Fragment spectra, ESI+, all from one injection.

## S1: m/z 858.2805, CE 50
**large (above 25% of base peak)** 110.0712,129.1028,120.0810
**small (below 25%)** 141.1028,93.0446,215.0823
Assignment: By mass alone: 120.0810 C8H10N+, 110.0712 C5H8N3+, 93.0446 C5H5N2+. Commonly read as 120.0810 (phenylalanine immonium), 110.0712 (histidine immonium), though other structures fit. Formula: undetermined. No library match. The spectrum may be mixed. RT 14.8 min.

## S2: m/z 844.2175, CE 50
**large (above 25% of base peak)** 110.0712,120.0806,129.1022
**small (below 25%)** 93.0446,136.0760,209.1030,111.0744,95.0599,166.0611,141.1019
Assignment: By mass alone: 136.0760 C8H10NO+, 129.1022 C6H13N2O+, 120.0806 C8H10N+, 110.0712 C5H8N3+, 93.0446 C5H5N2+. Commonly read as 120.0806 (phenylalanine immonium), 110.0712 (histidine immonium), though other structures fit. Formula: undetermined. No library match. The spectrum may be mixed. RT 14.8 min.

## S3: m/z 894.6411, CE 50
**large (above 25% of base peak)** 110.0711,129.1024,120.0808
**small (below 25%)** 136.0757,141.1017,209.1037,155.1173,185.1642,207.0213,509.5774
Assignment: By mass alone: 141.1017 C7H13N2O+, 136.0757 C8H10NO+, 129.1024 C6H13N2O+, 120.0808 C8H10N+, 110.0711 C5H8N3+. Commonly read as 120.0808 (phenylalanine immonium), 110.0711 (histidine immonium), though other structures fit. Formula: undetermined. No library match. The spectrum may be mixed. RT 14.9 min.

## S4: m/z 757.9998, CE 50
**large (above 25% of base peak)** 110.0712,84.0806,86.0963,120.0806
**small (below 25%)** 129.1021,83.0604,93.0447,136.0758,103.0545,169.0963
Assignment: By mass alone: 136.0758 C8H10NO+, 129.1021 C6H13N2O+, 120.0806 C8H10N+, 110.0712 C5H8N3+, 103.0545 C8H7+, 93.0447 C5H5N2+, 86.0963 C5H12N+, 84.0806 C5H10N+, 83.0604 C4H7N2+. Commonly read as 120.0806 (phenylalanine immonium), 110.0712 (histidine immonium), 86.0963 (leucine or isoleucine immonium), though other structures fit. Candidate ion formulas, none certain: C24H18N5O20P2+ (score 0.11, explains 91%). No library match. The spectrum may be mixed. RT 14.9 min.

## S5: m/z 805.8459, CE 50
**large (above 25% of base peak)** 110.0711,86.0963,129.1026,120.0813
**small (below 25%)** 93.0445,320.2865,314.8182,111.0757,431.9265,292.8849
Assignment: By mass alone: 129.1026 C6H13N2O+, 110.0711 C5H8N3+, 93.0445 C5H5N2+, 86.0963 C5H12N+. Commonly read as 110.0711 (histidine immonium), 86.0963 (leucine or isoleucine immonium), though other structures fit. Formula: undetermined. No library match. The spectrum may be mixed. RT 15.0 min.

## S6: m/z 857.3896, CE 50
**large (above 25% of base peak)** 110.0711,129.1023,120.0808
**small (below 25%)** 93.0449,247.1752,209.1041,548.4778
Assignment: By mass alone: 129.1023 C6H13N2O+, 120.0808 C8H10N+, 110.0711 C5H8N3+, 93.0449 C5H5N2+. Commonly read as 120.0808 (phenylalanine immonium), 110.0711 (histidine immonium), though other structures fit. Formula: undetermined. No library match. RT 15.0 min.

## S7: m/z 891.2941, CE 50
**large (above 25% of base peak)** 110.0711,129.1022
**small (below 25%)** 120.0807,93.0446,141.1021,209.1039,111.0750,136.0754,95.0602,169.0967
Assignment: By mass alone: 169.0967 C8H13N2O2+, 141.1021 C7H13N2O+, 136.0754 C8H10NO+, 129.1022 C6H13N2O+, 120.0807 C8H10N+, 110.0711 C5H8N3+, 95.0602 C5H7N2+, 93.0446 C5H5N2+. Commonly read as 120.0807 (phenylalanine immonium), 110.0711 (histidine immonium), though other structures fit. Formula: undetermined. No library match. The spectrum may be mixed. RT 15.1 min.

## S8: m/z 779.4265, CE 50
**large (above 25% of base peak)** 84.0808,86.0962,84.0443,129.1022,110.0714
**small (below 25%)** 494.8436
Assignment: By mass alone: 129.1022 C6H13N2O+, 110.0714 C5H8N3+, 86.0962 C5H12N+, 84.0808 C5H10N+, 84.0443 C4H6NO+. Commonly read as 110.0714 (histidine immonium), 86.0962 (leucine or isoleucine immonium), 84.0808 (lysine or pipecolate immonium), though other structures fit. Formula: undetermined. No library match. RT 15.4 min.

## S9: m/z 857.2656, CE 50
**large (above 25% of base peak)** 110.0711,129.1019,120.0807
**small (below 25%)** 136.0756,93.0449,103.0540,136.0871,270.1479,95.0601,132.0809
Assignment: By mass alone: 136.0871 C7H10N3+, 136.0756 C8H10NO+, 129.1019 C6H13N2O+, 120.0807 C8H10N+, 110.0711 C5H8N3+, 103.0540 C8H7+, 95.0601 C5H7N2+, 93.0449 C5H5N2+. Commonly read as 120.0807 (phenylalanine immonium), 110.0711 (histidine immonium), though other structures fit. Formula: undetermined. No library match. The spectrum may be mixed. RT 15.4 min.

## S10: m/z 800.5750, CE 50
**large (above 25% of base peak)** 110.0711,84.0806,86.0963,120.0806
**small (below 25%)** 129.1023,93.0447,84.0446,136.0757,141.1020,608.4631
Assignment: By mass alone: 141.1020 C7H13N2O+, 136.0757 C8H10NO+, 129.1023 C6H13N2O+, 120.0806 C8H10N+, 110.0711 C5H8N3+, 93.0447 C5H5N2+, 86.0963 C5H12N+, 84.0806 C5H10N+, 84.0446 C4H6NO+. Commonly read as 120.0806 (phenylalanine immonium), 110.0711 (histidine immonium), 86.0963 (leucine or isoleucine immonium), though other structures fit. Formula: undetermined. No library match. The spectrum may be mixed. RT 15.5 min.

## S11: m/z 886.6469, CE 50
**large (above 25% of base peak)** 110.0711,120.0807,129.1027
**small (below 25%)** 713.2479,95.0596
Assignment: By mass alone: 120.0807 C8H10N+, 110.0711 C5H8N3+. Commonly read as 120.0807 (phenylalanine immonium), 110.0711 (histidine immonium), though other structures fit. Formula: undetermined. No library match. The spectrum may be mixed. RT 15.6 min.

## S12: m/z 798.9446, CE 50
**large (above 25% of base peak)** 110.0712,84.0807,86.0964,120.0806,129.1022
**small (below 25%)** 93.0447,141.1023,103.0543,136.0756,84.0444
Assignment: By mass alone: 141.1023 C7H13N2O+, 136.0756 C8H10NO+, 129.1022 C6H13N2O+, 120.0806 C8H10N+, 110.0712 C5H8N3+, 103.0543 C8H7+, 93.0447 C5H5N2+, 86.0964 C5H12N+, 84.0807 C5H10N+, 84.0444 C4H6NO+. Commonly read as 120.0806 (phenylalanine immonium), 110.0712 (histidine immonium), 86.0964 (leucine or isoleucine immonium), though other structures fit. Formula: undetermined. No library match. The spectrum may be mixed. RT 15.7 min.

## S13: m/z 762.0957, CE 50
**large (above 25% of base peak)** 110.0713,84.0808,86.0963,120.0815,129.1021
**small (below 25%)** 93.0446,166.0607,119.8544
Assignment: By mass alone: 129.1021 C6H13N2O+, 110.0713 C5H8N3+, 93.0446 C5H5N2+, 86.0963 C5H12N+, 84.0808 C5H10N+. Commonly read as 110.0713 (histidine immonium), 86.0963 (leucine or isoleucine immonium), 84.0808 (lysine or pipecolate immonium), though other structures fit. Formula: undetermined. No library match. RT 15.7 min.

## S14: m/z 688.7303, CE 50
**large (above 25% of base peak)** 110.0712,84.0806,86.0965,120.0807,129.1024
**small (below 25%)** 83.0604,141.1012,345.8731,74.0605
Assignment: By mass alone: 129.1024 C6H13N2O+, 120.0807 C8H10N+, 110.0712 C5H8N3+, 86.0965 C5H12N+, 84.0806 C5H10N+, 83.0604 C4H7N2+. Commonly read as 120.0807 (phenylalanine immonium), 110.0712 (histidine immonium), 86.0965 (leucine or isoleucine immonium), though other structures fit. Formula: undetermined. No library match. RT 15.8 min.

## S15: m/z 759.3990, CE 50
**large (above 25% of base peak)** 110.0711 [C5H8N3+],84.0807 [C5H10N+],86.0963 [C5H12N+],120.0806 [C8H10N+],129.1025 [C6H13N2O+]
**small (below 25%)** 83.0603 [C4H7N2+],93.0448 [C5H5N2+],141.1024 [C7H13N2O+],84.0444 [C4H6NO+],136.0761 [C8H10NO+]
Assignment: Best ion formula, uncertain: C31H55N10O12+. This spectrum alone may not be enough to confirm it. (p = 0.66) The spectrum may be mixed. RT 15.8 min.

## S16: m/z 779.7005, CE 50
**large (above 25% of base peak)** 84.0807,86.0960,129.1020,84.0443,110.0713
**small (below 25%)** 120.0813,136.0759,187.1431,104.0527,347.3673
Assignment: By mass alone: 136.0759 C8H10NO+, 129.1020 C6H13N2O+, 110.0713 C5H8N3+, 86.0960 C5H12N+, 84.0807 C5H10N+, 84.0443 C4H6NO+. Commonly read as 110.0713 (histidine immonium), 86.0960 (leucine or isoleucine immonium), 84.0807 (lysine or pipecolate immonium), though other structures fit. Formula: undetermined. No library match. The spectrum may be mixed. RT 15.9 min.

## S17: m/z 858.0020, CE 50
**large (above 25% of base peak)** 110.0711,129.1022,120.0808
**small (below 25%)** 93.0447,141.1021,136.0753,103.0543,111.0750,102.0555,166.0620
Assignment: By mass alone: 141.1021 C7H13N2O+, 136.0753 C8H10NO+, 129.1022 C6H13N2O+, 120.0808 C8H10N+, 110.0711 C5H8N3+, 103.0543 C8H7+, 93.0447 C5H5N2+. Commonly read as 120.0808 (phenylalanine immonium), 110.0711 (histidine immonium), though other structures fit. Formula: undetermined. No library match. RT 16.0 min.

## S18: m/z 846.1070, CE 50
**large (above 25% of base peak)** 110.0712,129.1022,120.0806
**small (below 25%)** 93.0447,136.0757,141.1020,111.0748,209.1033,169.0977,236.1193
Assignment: By mass alone: 141.1020 C7H13N2O+, 136.0757 C8H10NO+, 129.1022 C6H13N2O+, 120.0806 C8H10N+, 110.0712 C5H8N3+, 93.0447 C5H5N2+. Commonly read as 120.0806 (phenylalanine immonium), 110.0712 (histidine immonium), though other structures fit. Formula: undetermined. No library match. RT 16.0 min.

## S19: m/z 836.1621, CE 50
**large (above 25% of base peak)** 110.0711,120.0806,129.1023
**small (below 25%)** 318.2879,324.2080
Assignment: By mass alone: 129.1023 C6H13N2O+, 120.0806 C8H10N+, 110.0711 C5H8N3+. Commonly read as 120.0806 (phenylalanine immonium), 110.0711 (histidine immonium), though other structures fit. Formula: undetermined. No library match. RT 16.1 min.

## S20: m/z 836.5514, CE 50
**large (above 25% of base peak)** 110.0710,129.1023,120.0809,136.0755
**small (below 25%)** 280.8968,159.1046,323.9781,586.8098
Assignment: By mass alone: 136.0755 C8H10NO+, 129.1023 C6H13N2O+, 120.0809 C8H10N+, 110.0710 C5H8N3+. Commonly read as 136.0755 (tyrosine immonium), 120.0809 (phenylalanine immonium), 110.0710 (histidine immonium), though other structures fit. Formula: undetermined. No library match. The spectrum may be mixed. RT 16.1 min.

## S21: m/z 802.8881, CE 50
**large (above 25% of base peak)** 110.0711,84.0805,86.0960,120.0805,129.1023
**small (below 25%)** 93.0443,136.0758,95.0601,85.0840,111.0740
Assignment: By mass alone: 136.0758 C8H10NO+, 129.1023 C6H13N2O+, 120.0805 C8H10N+, 110.0711 C5H8N3+, 95.0601 C5H7N2+, 93.0443 C5H5N2+, 86.0960 C5H12N+, 84.0805 C5H10N+. Commonly read as 120.0805 (phenylalanine immonium), 110.0711 (histidine immonium), 86.0960 (leucine or isoleucine immonium), though other structures fit. Formula: undetermined. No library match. The spectrum may be mixed. RT 16.3 min.

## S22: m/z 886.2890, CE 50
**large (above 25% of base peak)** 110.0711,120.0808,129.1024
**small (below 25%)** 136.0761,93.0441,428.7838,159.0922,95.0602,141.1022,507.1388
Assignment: By mass alone: 141.1022 C7H13N2O+, 129.1024 C6H13N2O+, 120.0808 C8H10N+, 110.0711 C5H8N3+, 95.0602 C5H7N2+. Commonly read as 120.0808 (phenylalanine immonium), 110.0711 (histidine immonium), though other structures fit. Formula: undetermined. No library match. RT 16.5 min.

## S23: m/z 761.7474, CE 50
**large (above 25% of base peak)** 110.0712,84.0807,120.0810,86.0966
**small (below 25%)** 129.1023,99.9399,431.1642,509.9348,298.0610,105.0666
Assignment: By mass alone: 129.1023 C6H13N2O+, 120.0810 C8H10N+, 110.0712 C5H8N3+, 86.0966 C5H12N+, 84.0807 C5H10N+. Commonly read as 120.0810 (phenylalanine immonium), 110.0712 (histidine immonium), 86.0966 (leucine or isoleucine immonium), though other structures fit. Formula: undetermined. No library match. The spectrum may be mixed. RT 16.6 min.

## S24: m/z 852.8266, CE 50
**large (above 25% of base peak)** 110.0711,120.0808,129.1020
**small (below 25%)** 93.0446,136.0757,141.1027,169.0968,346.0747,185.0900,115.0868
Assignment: By mass alone: 169.0968 C8H13N2O2+, 136.0757 C8H10NO+, 129.1020 C6H13N2O+, 120.0808 C8H10N+, 110.0711 C5H8N3+, 93.0446 C5H5N2+. Commonly read as 120.0808 (phenylalanine immonium), 110.0711 (histidine immonium), though other structures fit. Formula: undetermined. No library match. RT 16.7 min.

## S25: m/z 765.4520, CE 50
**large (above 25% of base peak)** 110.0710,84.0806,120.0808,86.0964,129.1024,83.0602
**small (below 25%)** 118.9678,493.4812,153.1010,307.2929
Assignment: By mass alone: 129.1024 C6H13N2O+, 120.0808 C8H10N+, 110.0710 C5H8N3+, 86.0964 C5H12N+, 84.0806 C5H10N+, 83.0602 C4H7N2+. Commonly read as 120.0808 (phenylalanine immonium), 110.0710 (histidine immonium), 86.0964 (leucine or isoleucine immonium), though other structures fit. Formula: undetermined. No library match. The spectrum may be mixed. RT 16.7 min.

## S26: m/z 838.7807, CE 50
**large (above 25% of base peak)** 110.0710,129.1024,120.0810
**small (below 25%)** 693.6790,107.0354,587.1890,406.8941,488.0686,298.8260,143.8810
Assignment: By mass alone: 129.1024 C6H13N2O+, 120.0810 C8H10N+, 110.0710 C5H8N3+, 107.0354 C4H3N4+. Commonly read as 120.0810 (phenylalanine immonium), 110.0710 (histidine immonium), though other structures fit. Formula: undetermined. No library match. The spectrum may be mixed. RT 16.8 min.

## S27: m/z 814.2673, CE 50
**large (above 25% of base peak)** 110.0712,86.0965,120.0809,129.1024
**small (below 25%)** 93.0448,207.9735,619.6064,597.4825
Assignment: By mass alone: 129.1024 C6H13N2O+, 120.0809 C8H10N+, 110.0712 C5H8N3+, 93.0448 C5H5N2+, 86.0965 C5H12N+. Commonly read as 120.0809 (phenylalanine immonium), 110.0712 (histidine immonium), 86.0965 (leucine or isoleucine immonium), though other structures fit. Formula: undetermined. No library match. The spectrum may be mixed. RT 16.8 min.

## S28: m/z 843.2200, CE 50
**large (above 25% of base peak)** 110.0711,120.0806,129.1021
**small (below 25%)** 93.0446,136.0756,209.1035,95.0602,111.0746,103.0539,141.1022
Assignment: By mass alone: 141.1022 C7H13N2O+, 136.0756 C8H10NO+, 129.1021 C6H13N2O+, 120.0806 C8H10N+, 110.0711 C5H8N3+, 103.0539 C8H7+, 95.0602 C5H7N2+, 93.0446 C5H5N2+. Commonly read as 120.0806 (phenylalanine immonium), 110.0711 (histidine immonium), though other structures fit. Formula: undetermined. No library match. The spectrum may be mixed. RT 16.8 min.

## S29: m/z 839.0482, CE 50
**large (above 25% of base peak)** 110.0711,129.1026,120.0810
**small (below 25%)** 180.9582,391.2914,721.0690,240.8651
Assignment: By mass alone: 129.1026 C6H13N2O+, 120.0810 C8H10N+, 110.0711 C5H8N3+. Commonly read as 120.0810 (phenylalanine immonium), 110.0711 (histidine immonium), though other structures fit. Formula: undetermined. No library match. The spectrum may be mixed. RT 16.9 min.

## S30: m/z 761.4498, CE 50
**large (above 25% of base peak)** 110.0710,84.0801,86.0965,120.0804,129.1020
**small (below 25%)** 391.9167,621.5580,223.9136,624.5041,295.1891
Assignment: By mass alone: 129.1020 C6H13N2O+, 120.0804 C8H10N+, 110.0710 C5H8N3+, 86.0965 C5H12N+. Commonly read as 120.0804 (phenylalanine immonium), 110.0710 (histidine immonium), 86.0965 (leucine or isoleucine immonium), though other structures fit. Formula: undetermined. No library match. The spectrum may be mixed. RT 17.0 min.

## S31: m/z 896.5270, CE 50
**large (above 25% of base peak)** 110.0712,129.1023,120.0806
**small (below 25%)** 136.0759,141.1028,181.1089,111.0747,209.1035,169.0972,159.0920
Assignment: By mass alone: 136.0759 C8H10NO+, 129.1023 C6H13N2O+, 120.0806 C8H10N+, 110.0712 C5H8N3+. Commonly read as 120.0806 (phenylalanine immonium), 110.0712 (histidine immonium), though other structures fit. Formula: undetermined. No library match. The spectrum may be mixed. RT 17.2 min.

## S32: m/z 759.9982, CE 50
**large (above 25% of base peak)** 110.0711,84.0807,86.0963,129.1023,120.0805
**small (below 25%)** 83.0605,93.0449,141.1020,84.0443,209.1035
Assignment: By mass alone: 141.1020 C7H13N2O+, 129.1023 C6H13N2O+, 120.0805 C8H10N+, 110.0711 C5H8N3+, 93.0449 C5H5N2+, 86.0963 C5H12N+, 84.0807 C5H10N+, 84.0443 C4H6NO+, 83.0605 C4H7N2+. Commonly read as 120.0805 (phenylalanine immonium), 110.0711 (histidine immonium), 86.0963 (leucine or isoleucine immonium), though other structures fit. Formula: undetermined. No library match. The spectrum may be mixed. RT 17.3 min.

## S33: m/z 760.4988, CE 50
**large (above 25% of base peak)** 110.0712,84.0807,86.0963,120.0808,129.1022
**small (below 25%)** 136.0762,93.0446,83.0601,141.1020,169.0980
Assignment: By mass alone: 141.1020 C7H13N2O+, 129.1022 C6H13N2O+, 120.0808 C8H10N+, 110.0712 C5H8N3+, 93.0446 C5H5N2+, 86.0963 C5H12N+, 84.0807 C5H10N+, 83.0601 C4H7N2+. Commonly read as 120.0808 (phenylalanine immonium), 110.0712 (histidine immonium), 86.0963 (leucine or isoleucine immonium), though other structures fit. Formula: undetermined. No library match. The spectrum may be mixed. RT 17.3 min.

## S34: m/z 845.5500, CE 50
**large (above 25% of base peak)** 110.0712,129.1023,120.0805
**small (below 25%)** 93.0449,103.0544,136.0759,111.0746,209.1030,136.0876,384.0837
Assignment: By mass alone: 136.0759 C8H10NO+, 129.1023 C6H13N2O+, 120.0805 C8H10N+, 110.0712 C5H8N3+, 103.0544 C8H7+, 93.0449 C5H5N2+. Commonly read as 120.0805 (phenylalanine immonium), 110.0712 (histidine immonium), though other structures fit. Formula: undetermined. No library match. The spectrum may be mixed. RT 17.3 min.

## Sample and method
Organism: Homo sapiens (uninfected)
Acquired on: Thermo Orbitrap Exploris 240
Treatment: vehicle (DMSO)
Health: uninfected
Material: red blood cells
Time: 12 h
Sample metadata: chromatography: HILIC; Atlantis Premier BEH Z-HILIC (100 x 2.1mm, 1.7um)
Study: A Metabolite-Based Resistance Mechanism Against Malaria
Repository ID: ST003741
